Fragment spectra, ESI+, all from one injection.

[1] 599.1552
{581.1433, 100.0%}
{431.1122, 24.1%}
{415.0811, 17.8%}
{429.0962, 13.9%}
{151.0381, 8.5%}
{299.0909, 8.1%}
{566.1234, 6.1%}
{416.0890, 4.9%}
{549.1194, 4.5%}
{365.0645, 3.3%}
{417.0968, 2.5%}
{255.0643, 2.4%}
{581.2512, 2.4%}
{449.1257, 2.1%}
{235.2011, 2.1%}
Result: Likely formula C33H26O11 ([M+H]+, ion C33H27O11+). Retention 12.4 min.
Peak assignments: 151.0381 = C8H7O3+; 299.0909 = C17H15O5+; 415.0811 = C24H15O7+; 429.0962 = C25H17O7+; 431.1122 = C25H19O7+; 581.1433 = C33H25O10+

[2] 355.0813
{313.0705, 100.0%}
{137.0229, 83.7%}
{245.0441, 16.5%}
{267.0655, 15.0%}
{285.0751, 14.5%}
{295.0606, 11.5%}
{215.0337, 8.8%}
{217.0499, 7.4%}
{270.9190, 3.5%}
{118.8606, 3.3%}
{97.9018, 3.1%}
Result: Likely formula C19H14O7 ([M+H]+, ion C19H15O7+). Retention 11.8 min.
Peak assignments: 137.0229 = C7H5O3+; 215.0337 = C12H7O4+; 245.0441 = C13H9O5+; 285.0751 = C16H13O5+; 313.0705 = C17H13O6+

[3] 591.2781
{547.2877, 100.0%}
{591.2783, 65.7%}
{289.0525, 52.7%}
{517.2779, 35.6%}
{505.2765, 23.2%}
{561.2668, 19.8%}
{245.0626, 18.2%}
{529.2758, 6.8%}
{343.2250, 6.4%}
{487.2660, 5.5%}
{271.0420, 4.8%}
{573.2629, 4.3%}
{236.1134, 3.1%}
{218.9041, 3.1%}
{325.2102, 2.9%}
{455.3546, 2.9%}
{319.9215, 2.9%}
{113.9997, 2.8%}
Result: Likely formula C29H44O11 ([M+Na]+, ion C29H44NaO11+). Retention 11.9 min.
Peak assignments: 245.0626 = C8H14NaO7+; 271.0420 = C9H12NaO8+; 289.0525 = C9H14NaO9+; 343.2250 = C22H31O3+; 505.2765 = C26H42NaO8+; 517.2779 = C29H41O8+; 529.2758 = C28H42NaO8+; 561.2668 = C28H42NaO10+; 591.2783 = C29H44NaO11+ precursor

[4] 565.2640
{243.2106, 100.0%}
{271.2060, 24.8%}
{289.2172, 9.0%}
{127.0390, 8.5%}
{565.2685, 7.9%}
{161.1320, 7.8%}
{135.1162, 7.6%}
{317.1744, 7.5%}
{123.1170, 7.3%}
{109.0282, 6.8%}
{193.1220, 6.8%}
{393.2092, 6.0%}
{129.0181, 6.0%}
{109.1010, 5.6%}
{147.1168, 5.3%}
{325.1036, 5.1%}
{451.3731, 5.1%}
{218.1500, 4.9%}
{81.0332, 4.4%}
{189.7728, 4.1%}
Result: Best ion formula, uncertain: C29H41O11+. Retention 12.2 min.
Peak assignments: 81.0332 = C5H5O+; 109.0282 = C6H5O2+; 109.1010 = C8H13+; 123.1170 = C9H15+; 127.0390 = C6H7O3+; 129.0181 = C5H5O4+; 135.1162 = C10H15+; 147.1168 = C11H15+; 161.1320 = C12H17+; 193.1220 = C12H17O2+; 243.2106 = C18H27+; 317.1744 = C19H25O4+; 565.2685 = C29H41O11+ precursor

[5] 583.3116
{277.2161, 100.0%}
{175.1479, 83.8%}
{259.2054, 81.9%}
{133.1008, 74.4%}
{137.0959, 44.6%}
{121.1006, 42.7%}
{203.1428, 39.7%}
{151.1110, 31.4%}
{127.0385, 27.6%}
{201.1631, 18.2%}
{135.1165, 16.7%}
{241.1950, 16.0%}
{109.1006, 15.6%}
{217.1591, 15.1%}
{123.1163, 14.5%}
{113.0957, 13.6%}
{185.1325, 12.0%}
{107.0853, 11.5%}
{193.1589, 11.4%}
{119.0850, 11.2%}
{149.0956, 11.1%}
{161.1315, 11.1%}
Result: Best ion formula, uncertain: C30H47O11+. Retention 11.9 min.
Peak assignments: 107.0853 = C8H11+; 109.1006 = C8H13+; 113.0957 = C7H13O+; 119.0850 = C9H11+; 121.1006 = C9H13+; 123.1163 = C9H15+; 127.0385 = C6H7O3+; 133.1008 = C10H13+; 135.1165 = C10H15+; 137.0959 = C9H13O+; 149.0956 = C10H13O+; 151.1110 = C10H15O+; 161.1315 = C12H17+; 175.1479 = C13H19+; 185.1325 = C14H17+; 193.1589 = C13H21O+; 201.1631 = C15H21+; 203.1428 = C14H19O+; 241.1950 = C18H25+; 259.2054 = C18H27O+; 277.2161 = C18H29O2+

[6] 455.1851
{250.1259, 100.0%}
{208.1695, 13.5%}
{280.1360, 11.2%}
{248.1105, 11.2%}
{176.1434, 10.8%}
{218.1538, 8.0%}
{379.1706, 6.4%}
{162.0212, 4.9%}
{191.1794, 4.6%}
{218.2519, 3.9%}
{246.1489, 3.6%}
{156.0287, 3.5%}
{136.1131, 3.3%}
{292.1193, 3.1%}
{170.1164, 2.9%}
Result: Best ion formula, uncertain: C21H31N2O7S+. Retention 12.1 min.
Chance of each structure for C21H30N2O7S [M+H]+: 48% CCc1cccc(C)c1N(C(=O)CSCC(NC(=O)CC(=O)O)C(=O)O)C(C)COC; 52% none of these
Peak assignments: 162.0212 = C5H8NO3S+; 176.1434 = C12H18N+; 191.1794 = C14H23+; 208.1695 = C13H22NO+; 218.1538 = C14H20NO+; 248.1105 = C14H18NOS+; 250.1259 = C14H20NOS+; 280.1360 = C15H22NO2S+

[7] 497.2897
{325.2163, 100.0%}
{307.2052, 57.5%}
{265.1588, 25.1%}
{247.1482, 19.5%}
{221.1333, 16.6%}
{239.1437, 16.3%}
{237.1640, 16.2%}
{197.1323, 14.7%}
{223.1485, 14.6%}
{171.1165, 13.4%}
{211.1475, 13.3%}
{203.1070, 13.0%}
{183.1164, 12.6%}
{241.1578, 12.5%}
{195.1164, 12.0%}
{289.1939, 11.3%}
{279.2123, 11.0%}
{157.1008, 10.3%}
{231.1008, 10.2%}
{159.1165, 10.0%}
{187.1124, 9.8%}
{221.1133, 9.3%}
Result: Composition C30H41O6+; not identified further. Retention 12.0 min.
Peak assignments: 157.1008 = C12H13+; 159.1165 = C12H15+; 171.1165 = C13H15+; 183.1164 = C14H15+; 195.1164 = C15H15+; 197.1323 = C15H17+; 211.1475 = C16H19+; 231.1008 = C14H15O3+; 241.1578 = C17H21O+; 247.1482 = C19H19+; 265.1588 = C19H21O+; 289.1939 = C22H25+; 307.2052 = C22H27O+

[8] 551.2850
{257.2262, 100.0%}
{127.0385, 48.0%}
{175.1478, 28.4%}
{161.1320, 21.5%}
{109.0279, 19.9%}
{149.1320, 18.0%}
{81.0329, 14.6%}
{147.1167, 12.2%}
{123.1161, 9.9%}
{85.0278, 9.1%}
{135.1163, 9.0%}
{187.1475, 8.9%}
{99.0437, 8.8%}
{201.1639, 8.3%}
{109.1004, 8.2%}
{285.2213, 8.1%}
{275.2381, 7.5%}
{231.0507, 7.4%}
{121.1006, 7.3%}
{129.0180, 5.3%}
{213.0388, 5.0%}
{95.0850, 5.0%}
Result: [M+H]+ of C29H42O10; a weak lead is C=C1CC23CCC4C(C)(C(=O)OC5OC(COC(=O)CC(=O)O)C(O)C(O)C5O)CCCC4(C)C2CCC1C3 or something close to it. Retention 12.2 min.
Chance of each structure for C29H42O10 [M+H]+: 28% C=C1CC23CCC4C(C)(C(=O)OC5OC(COC(=O)CC(=O)O)C(O)C(O)C5O)CCCC4(C)C2CCC1C3; 4% C=C1CC23CCC4C(C)(C(=O)OC5OC(CO)C(O)C(O)C5OC(=O)CC(=O)O)CCCC4(C)C2CCC1C3; 68% none of these
Peak assignments: 81.0329 = C5H5O+; 85.0278 = C4H5O2+; 95.0850 = C7H11+; 99.0437 = C5H7O2+; 109.0279 = C6H5O2+; 109.1004 = C8H13+; 121.1006 = C9H13+; 123.1161 = C9H15+; 127.0385 = C6H7O3+; 129.0180 = C5H5O4+; 135.1163 = C10H15+; 147.1167 = C11H15+; 149.1320 = C11H17+; 161.1320 = C12H17+; 175.1478 = C13H19+; 187.1475 = C14H19+; 201.1639 = C15H21+; 213.0388 = C9H9O6+; 257.2262 = C19H29+; 285.2213 = C20H29O+

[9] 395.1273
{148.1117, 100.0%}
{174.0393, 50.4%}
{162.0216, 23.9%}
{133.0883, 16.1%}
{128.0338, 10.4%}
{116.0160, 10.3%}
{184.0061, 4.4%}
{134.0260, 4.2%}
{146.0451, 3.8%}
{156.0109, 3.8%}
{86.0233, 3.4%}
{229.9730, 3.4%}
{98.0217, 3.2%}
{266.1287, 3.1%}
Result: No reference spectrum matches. Formula candidates: C18H23N2O6S+ 0.66. Top candidate: [M+H]+ of C18H22N2O6S. Assuming C18H23N2O6S+: peaks explained: 184.0061 C7H6NO3S+, 174.0393 C6H8NO5+, 162.0216 C5H8NO3S+, 148.1117 C10H14N+, 134.0260 C4H8NO2S+, 128.0338 C5H6NO3+, 116.0160 C4H6NOS+. Retention 12.1 min.

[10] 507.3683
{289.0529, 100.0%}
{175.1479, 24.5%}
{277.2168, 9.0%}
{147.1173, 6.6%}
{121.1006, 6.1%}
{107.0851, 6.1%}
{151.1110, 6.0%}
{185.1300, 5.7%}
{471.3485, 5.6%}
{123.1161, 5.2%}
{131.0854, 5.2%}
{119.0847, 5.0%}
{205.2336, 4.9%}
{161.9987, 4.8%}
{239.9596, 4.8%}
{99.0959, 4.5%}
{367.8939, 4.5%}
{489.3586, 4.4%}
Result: Composition C30H51O6+; not identified further. A better scan would help confirm this. Some main peaks are unassigned, so the spectrum may be mixed. Retention 11.9 min.

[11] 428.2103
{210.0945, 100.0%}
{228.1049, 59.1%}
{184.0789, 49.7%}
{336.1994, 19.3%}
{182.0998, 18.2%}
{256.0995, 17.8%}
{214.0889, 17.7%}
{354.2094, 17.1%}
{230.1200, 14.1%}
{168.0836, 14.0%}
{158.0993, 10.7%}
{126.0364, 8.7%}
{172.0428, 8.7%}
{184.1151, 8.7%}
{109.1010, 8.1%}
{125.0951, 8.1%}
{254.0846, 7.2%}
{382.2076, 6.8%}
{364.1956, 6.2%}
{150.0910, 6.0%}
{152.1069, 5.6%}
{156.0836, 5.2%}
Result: Best ion formula, uncertain: C21H34NO6S+. Retention 12.2 min.
Peak assignments: 109.1010 = C8H13+; 125.0951 = C8H13O+; 126.0364 = C6H8NS+; 150.0910 = C9H12NO+; 152.1069 = C9H14NO+; 156.0836 = C8H14NS+; 158.0993 = C8H16NS+; 168.0836 = C9H14NS+; 172.0428 = C7H10NO2S+; 182.0998 = C10H16NS+; 184.0789 = C9H14NOS+; 184.1151 = C10H18NS+; 210.0945 = C11H16NOS+; 214.0889 = C10H16NO2S+; 228.1049 = C11H18NO2S+; 230.1200 = C11H20NO2S+; 254.0846 = C12H16NO3S+; 256.0995 = C12H18NO3S+; 354.2094 = C19H32NO3S+

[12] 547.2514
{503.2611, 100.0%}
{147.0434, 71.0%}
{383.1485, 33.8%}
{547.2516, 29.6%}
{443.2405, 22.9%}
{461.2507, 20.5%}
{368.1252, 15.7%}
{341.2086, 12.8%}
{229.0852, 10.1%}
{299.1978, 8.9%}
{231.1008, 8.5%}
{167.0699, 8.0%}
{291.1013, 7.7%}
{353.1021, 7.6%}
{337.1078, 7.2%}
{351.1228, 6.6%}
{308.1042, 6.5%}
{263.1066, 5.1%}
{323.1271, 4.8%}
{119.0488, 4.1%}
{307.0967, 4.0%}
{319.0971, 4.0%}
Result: Likely formula C27H40O10 ([M+Na]+, ion C27H40NaO10+). Retention 12.2 min.
Peak assignments: 119.0488 = C8H7O+; 147.0434 = C9H7O2+; 167.0699 = C9H11O3+; 229.0852 = C14H13O3+; 231.1008 = C14H15O3+; 263.1066 = C18H15O2+; 291.1013 = C19H15O3+; 299.1978 = C18H28NaO2+; 341.2086 = C20H30NaO3+; 443.2405 = C26H35O6+; 503.2611 = C26H40NaO8+; 547.2516 = C27H40NaO10+ precursor

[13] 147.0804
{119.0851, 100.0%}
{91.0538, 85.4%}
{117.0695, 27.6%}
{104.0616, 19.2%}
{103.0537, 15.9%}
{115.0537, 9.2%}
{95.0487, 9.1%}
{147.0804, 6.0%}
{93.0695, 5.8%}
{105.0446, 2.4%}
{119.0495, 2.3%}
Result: [M+H-H2O]+ of C10H12O2; best candidate, uncertain: 2,4,6-trimethylbenzoic acid, Cc1cc(C)c(C(=O)O)c(C)c1. Class: Benzene and substituted derivatives. Retention 12.6 min.
Chance of each structure for C10H12O2 [M+H-H2O]+: 53% 2,4,6-trimethylbenzoic acid, Cc1cc(C)c(C(=O)O)c(C)c1; 47% none of these
Peak assignments: 91.0538 = C7H7+; 93.0695 = C7H9+; 95.0487 = C6H7O+; 103.0537 = C8H7+; 104.0616 = C8H8+•; 115.0537 = C9H7+; 117.0695 = C9H9+; 119.0851 = C9H11+; 147.0804 = C10H11O+ precursor

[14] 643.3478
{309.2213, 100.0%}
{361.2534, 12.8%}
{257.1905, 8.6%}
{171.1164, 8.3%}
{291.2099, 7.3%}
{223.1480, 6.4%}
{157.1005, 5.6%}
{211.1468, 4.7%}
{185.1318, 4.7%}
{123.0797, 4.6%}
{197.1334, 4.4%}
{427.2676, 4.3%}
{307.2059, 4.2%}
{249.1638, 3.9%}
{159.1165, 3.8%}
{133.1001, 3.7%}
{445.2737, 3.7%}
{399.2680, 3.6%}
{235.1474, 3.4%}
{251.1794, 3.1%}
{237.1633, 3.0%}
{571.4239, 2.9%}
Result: Composition C36H51O10+; not identified further. Retention 11.8 min.

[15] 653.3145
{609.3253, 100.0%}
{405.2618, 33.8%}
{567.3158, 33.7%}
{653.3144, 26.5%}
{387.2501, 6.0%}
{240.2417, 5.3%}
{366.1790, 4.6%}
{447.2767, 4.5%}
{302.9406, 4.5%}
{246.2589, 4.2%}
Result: Best ion formula, uncertain: C31H50NaO13+. Retention 11.8 min.

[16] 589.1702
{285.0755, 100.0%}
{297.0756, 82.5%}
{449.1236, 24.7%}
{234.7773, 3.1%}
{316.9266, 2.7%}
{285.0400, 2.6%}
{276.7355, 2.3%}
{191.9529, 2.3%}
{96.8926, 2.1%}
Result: Best ion formula, uncertain: C32H29O11+. Another ion of the same compound would help confirm this. Retention 12.4 min.
Peak assignments: 285.0755 = C16H13O5+; 297.0756 = C17H13O5+

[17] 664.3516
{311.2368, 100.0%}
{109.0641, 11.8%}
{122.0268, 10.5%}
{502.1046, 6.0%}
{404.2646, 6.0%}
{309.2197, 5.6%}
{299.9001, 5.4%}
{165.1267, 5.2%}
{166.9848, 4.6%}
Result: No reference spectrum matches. No confident formula. Fragments with one fitting formula: 165.1267 C11H17O+, 109.0641 C7H9O+. Retention 12.5 min.

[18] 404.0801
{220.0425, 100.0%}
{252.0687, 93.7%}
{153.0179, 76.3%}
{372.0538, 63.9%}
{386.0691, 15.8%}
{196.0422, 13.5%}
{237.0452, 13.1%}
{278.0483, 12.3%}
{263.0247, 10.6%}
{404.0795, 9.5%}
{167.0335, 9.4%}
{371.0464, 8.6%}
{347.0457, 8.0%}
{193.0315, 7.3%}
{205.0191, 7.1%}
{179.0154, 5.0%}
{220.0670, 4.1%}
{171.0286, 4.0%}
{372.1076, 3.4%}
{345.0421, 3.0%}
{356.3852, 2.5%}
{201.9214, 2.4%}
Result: Likely formula C19H17NO7S ([M+H]+, ion C19H18NO7S+). Retention 12.4 min.
Peak assignments: 153.0179 = C7H5O4+; 167.0335 = C8H7O4+; 171.0286 = C7H7O5+; 179.0154 = C9H7O2S+; 193.0315 = C10H9O2S+; 196.0422 = C9H10NO2S+; 220.0425 = C11H10NO2S+; 237.0452 = C11H11NO3S+•; 252.0687 = C12H14NO3S+; 263.0247 = C12H9NO4S+•; 386.0691 = C19H16NO6S+; 404.0795 = C19H18NO7S+ precursor

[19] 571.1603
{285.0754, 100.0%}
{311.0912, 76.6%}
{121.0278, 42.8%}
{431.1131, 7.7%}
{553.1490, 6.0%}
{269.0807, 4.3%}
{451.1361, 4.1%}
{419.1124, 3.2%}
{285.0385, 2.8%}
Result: Likely formula C32H26O10 ([M+H]+, ion C32H27O10+). Retention 12.5 min.
Peak assignments: 121.0278 = C7H5O2+; 269.0807 = C16H13O4+; 285.0754 = C16H13O5+; 311.0912 = C18H15O5+; 451.1361 = C25H23O8+; 553.1490 = C32H25O9+

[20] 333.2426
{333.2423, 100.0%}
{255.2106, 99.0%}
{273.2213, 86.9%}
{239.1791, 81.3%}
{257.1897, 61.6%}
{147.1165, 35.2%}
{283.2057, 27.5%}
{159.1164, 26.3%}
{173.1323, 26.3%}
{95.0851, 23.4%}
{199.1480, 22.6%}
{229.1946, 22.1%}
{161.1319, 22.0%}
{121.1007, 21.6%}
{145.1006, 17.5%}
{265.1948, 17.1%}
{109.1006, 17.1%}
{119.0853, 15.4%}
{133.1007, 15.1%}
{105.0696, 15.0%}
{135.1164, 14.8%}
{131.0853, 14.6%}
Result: Likely formula C21H32O3 ([M+H]+, ion C21H33O3+). Retention 12.4 min.
Chance of each structure for C21H32O3 [M+H]+: 6% COC(=O)C1(C)CCCC2(C)C1CCC13CC(C)(CCC12)CC3=O; 4% COC(=O)C1(C)CCCC2(C)C3CCC4CC3(CCC12)CC41CO1; 90% none of these
Peak assignments: 95.0851 = C7H11+; 105.0696 = C8H9+; 109.1006 = C8H13+; 119.0853 = C9H11+; 121.1007 = C9H13+; 131.0853 = C10H11+; 133.1007 = C10H13+; 135.1164 = C10H15+; 145.1006 = C11H13+; 147.1165 = C11H15+; 159.1164 = C12H15+; 161.1319 = C12H17+; 173.1323 = C13H17+; 199.1480 = C15H19+; 229.1946 = C17H25+; 239.1791 = C18H23+; 255.2106 = C19H27+; 257.1897 = C18H25O+; 265.1948 = C20H25+; 273.2213 = C19H29O+; 333.2423 = C21H33O3+ precursor

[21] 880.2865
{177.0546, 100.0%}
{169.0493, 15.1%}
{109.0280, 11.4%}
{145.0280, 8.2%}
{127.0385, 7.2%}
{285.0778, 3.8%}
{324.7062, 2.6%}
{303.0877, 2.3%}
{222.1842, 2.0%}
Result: [M+NH4]+ of C40H46O21; a weak lead is COc1cc(C=CC(=O)OCC2OC(COC(C)=O)(OC3OC(COC(C)=O)C(O)C(OC(C)=O)C3OC(C)=O)C(OC(=O)C=Cc3ccc(O)c(OC)c3)C2O)ccc1O or something close to it. Retention 12.4 min.
Chance of each structure for C40H46O21 [M+NH4]+: 30% COc1cc(C=CC(=O)OCC2OC(COC(C)=O)(OC3OC(COC(C)=O)C(OC(C)=O)C(O)C3OC(C)=O)C(OC(=O)C=Cc3ccc(O)c(OC)c3)C2O)ccc1O; 19% COc1cc(C=CC(=O)OCC2OC(COC(C)=O)(OC3OC(COC(C)=O)C(O)C(OC(C)=O)C3OC(C)=O)C(OC(=O)C=Cc3ccc(O)c(OC)c3)C2O)ccc1O; 9% COc1cc(C=CC(=O)OCC2OC(COC(C)=O)(OC3OC(COC(C)=O)C(OC(C)=O)C(OC(C)=O)C3O)C(OC(=O)C=Cc3ccc(O)c(OC)c3)C2O)ccc1O; 42% none of these
Peak assignments: 109.0280 = C6H5O2+; 127.0385 = C6H7O3+; 145.0280 = C9H5O2+; 169.0493 = C8H9O4+; 177.0546 = C10H9O3+

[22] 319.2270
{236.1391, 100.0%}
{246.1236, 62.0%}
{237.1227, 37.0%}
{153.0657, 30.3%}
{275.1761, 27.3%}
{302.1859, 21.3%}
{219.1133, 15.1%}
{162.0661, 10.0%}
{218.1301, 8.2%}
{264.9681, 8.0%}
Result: Likely formula C20H30O3 ([M+H]+, ion C20H31O3+). Retention 12.2 min.

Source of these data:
Organism or sample type: Sorghum bicolor
Mass spectrometer: Orbitrap Fusion
Study design: Sorghum root metabolomics in response to colonization by arbuscular mycorrhizal fungi. Two sorghum accessions were inoculated with different mycorrhizal species or a mixture, and compared with non-inoculated roots.
This injection: material: root; method: HSS T3 reversed-phase LC, positive ESI, Orbitrap Fusion; strain: accession PI29
Project: Sorghum Root Metabolomics
MassIVE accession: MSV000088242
